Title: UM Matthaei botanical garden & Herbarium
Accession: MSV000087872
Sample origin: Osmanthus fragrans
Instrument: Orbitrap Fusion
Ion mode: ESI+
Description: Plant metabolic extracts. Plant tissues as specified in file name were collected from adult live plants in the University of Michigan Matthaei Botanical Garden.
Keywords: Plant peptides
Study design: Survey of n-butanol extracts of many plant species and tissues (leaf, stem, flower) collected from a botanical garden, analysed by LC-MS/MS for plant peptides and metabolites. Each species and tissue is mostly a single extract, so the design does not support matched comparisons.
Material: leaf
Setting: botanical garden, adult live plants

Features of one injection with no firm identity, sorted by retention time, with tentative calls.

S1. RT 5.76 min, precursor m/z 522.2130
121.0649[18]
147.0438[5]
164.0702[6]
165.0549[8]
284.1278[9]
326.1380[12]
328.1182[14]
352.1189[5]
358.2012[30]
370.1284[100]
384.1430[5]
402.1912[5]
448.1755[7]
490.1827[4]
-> Ranked ion formulas (unconfirmed): C29H32NO8+, score 0.77. If C29H32NO8+: assigned ions: 448.1755 C26H26NO6+, 402.1912 C22H28NO6+, 370.1284 C20H20NO6+, 358.2012 C21H28NO4+, 352.1189 C20H18NO5+, 328.1182 C18H18NO5+, 326.1380 C19H20NO4+, 284.1278 C17H18NO3+, 165.0549 C9H9O3+, 164.0702 C9H10NO2+, 147.0438 C9H7O2+, 121.0649 C8H9O+.

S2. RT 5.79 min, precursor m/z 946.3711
85.0286[4] <C4H5O2+>
121.0650[100] <C8H9O+>
129.0550[5] <C6H9O3+>
145.0650[11] <C10H9O+>
149.0597[4] <C9H9O2+>
163.0391[93] <C9H7O3+>
163.0753[11] <C10H11O2+>
167.0709[9] <C9H11O3+>
187.0752[24] <C12H11O2+>
213.0915[14] <C14H13O2+>
231.1007[22]
249.1124[13] <C14H17O4+>
267.1236[10] <C14H19O5+>
319.1261[4]
325.0913[38] <C15H17O8+>
433.1849[10] <C23H29O8+>
459.4837[4]
465.2521[4]
685.1144[5]
732.2214[5]
-> Likely formula C23H28O10 ([2M+NH4]+, ion C46H60NO20+). This ion alone may not settle the call. Estimated probability 0.84.

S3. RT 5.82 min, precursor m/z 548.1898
87.0446[6] <C4H7O2+>
97.0285[5] <C5H5O2+>
115.0393[13] <C5H7O3+>
121.0650[4] <C8H9O+>
133.0494[9] <C5H9O4+>
306.1105[42] <C17H17NNaO3+>
324.1207[100] <C17H19NNaO4+>
346.1287[13] <C18H20NO6+>
368.1109[81] <C18H19NNaO6+>
486.1905[7] <C27H29NNaO6+ loss of CH2O3>
548.1830[16] <C28H31NNaO9+ precursor>
-> Likely formula C28H31NO9 ([M+Na]+, ion C28H31NNaO9+). This scan alone may not settle the call. Estimated probability 0.74.

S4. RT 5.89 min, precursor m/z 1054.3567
121.0650[100] <C8H9O+>
128.0345[5] <C5H6NO3+>
163.0387[27] <C9H7O3+>
261.0757[9] <C14H13O5+>
325.0949[7]
358.0881[5]
372.1085[5] <C19H18NO7+>
381.1323[11] <C22H21O6+>
390.1168[19] <C16H22O11+•>
414.1189[7] <C21H20NO8+>
425.1584[19] <C24H25O7+>
432.1291[35] <C21H22NO9+>
454.1042[4] <C12H24NO17+>
510.1760[55] <C27H28NO9+>
529.1519[4]
552.1849[12]
728.2214[5]
834.2560[9]
876.2625[19] <C33H50NO26+>
-> Ion formula probably C44H64NO28+. This ion alone may not settle the call. Estimated probability 0.59.

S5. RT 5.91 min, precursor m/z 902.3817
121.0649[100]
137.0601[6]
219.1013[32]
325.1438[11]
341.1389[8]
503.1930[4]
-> Fragments with one fitting formula: 137.0601 C8H9O2+, 121.0649 C8H9O+.

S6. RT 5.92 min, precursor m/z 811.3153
82.8725[6]
108.0659[6]
118.1341[5]
193.8311[6]
227.0884[6] <C9H16NaO5+>
357.1311[11] <C18H22NaO6+>
385.1249[40] <C19H22NaO7+>
417.1519[100] <C20H26NaO8+>
668.9740[6]
-> Ion formula probably C40H52NaO16+. Estimated probability 0.53.

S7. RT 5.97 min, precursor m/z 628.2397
121.0650[5] <C8H9O+>
286.1068[12] <C16H16NO4+>
448.1605[100] <C22H26NO9+>
554.2026[10] <C29H32NO10+ loss of C3H6O2>
-> Ion formula probably C32H38NO12+. Estimated probability 0.62.

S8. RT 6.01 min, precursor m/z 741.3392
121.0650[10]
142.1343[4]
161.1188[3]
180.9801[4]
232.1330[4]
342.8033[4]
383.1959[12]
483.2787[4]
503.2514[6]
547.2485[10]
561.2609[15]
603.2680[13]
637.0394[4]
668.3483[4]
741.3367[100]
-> Fragments with one fitting formula: 142.1343 C7H16N3+, 121.0650 C8H9O+.
